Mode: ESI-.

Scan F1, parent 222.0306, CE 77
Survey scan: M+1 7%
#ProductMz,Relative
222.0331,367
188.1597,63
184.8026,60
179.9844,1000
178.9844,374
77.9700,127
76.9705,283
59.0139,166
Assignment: Likely inorganic or metal-containing ion. RT 9.3 min.

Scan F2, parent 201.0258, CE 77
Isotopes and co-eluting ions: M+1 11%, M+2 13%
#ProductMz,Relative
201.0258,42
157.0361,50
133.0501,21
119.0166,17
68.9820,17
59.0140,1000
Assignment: Formula candidates: C5H13O4S2-, score 0.22. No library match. RT 9.4 min.

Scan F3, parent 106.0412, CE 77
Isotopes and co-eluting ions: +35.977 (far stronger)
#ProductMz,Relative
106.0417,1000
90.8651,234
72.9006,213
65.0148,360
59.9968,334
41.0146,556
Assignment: Ion C5H4N3-, likely [M-H]- of C5H5N3; structure open. RT 9.6 min.
Annotated peaks: 65.0148 = C3HN2- loss of C2H3N; 106.0417 = C5H4N3- precursor

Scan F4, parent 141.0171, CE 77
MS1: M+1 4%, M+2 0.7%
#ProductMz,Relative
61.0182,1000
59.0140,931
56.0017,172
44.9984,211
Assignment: Ion formula probably C4H6NaO4-. Another ion of the same compound would help confirm this. Some main peaks are unassigned, so the spectrum may be mixed. RT 9.8 min.

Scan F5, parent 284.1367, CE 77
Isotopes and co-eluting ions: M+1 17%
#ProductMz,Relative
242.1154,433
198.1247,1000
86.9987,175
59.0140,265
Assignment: Ion formula probably C11H18N5O4-. Class: Carboxylic acids and derivatives. RT 10.0 min.
Annotated peaks: 59.0140 = C2H3O2-; 198.1247 = C9H16N3O2- loss of C2H2N2O2; 242.1154 = C10H16N3O4- loss of CH2N2
Possible structures for C11H19N5O4 [M-H]- (probability): NC(N)=NCCCC(NC(=O)C1CCC(=O)N1)C(=O)O 22%; not listed 78%

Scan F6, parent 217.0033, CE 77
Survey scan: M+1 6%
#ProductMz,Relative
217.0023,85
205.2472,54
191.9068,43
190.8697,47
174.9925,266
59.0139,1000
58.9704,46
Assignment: Neutral losses: C2H2O to 174.9925. No formula scored well. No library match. RT 10.0 min.

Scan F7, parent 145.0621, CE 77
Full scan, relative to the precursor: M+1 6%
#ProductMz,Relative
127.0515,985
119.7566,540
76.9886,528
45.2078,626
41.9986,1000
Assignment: Ion C5H9N2O3-, likely [M-H]- of C5H10N2O3; structure open. RT 10.0 min.
Annotated peaks: 41.9986 = CNO- loss of C4H9NO2; 127.0515 = C5H7N2O2- loss of H2O
Possible structures for C5H10N2O3 [M-H]- (probability): Glutamine, NC(=O)CCC(N)C(=O)O 30%; not listed 70%

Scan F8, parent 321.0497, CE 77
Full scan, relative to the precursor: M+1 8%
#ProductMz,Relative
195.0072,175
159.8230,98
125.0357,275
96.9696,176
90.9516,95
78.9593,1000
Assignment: [M-H]- of C10H15N2O8P; best candidate, uncertain: Thymidine 5'-monophosphate, Cc1cn(C2CC(O)C(COP(=O)(O)O)O2)c(=O)nc1O. Class: Pyrimidine nucleotides. RT 10.3 min.
Annotated peaks: 78.9593 = O3P-; 96.9696 = H2O4P-; 125.0357 = C5H5N2O2- loss of C5H9O6P; 195.0072 = C5H8O6P- loss of C5H6N2O2
Possible structures for C10H15N2O8P [M-H]- (probability): Thymidine 5'-monophosphate, Cc1cn(C2CC(O)C(COP(=O)(O)O)O2)c(=O)nc1O 64%; not listed 36%

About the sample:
Mass spectrometer: Thermo Orbitrap Exploris 240
Run type: pooled QC
Sample: material: Bacterial cells
Study: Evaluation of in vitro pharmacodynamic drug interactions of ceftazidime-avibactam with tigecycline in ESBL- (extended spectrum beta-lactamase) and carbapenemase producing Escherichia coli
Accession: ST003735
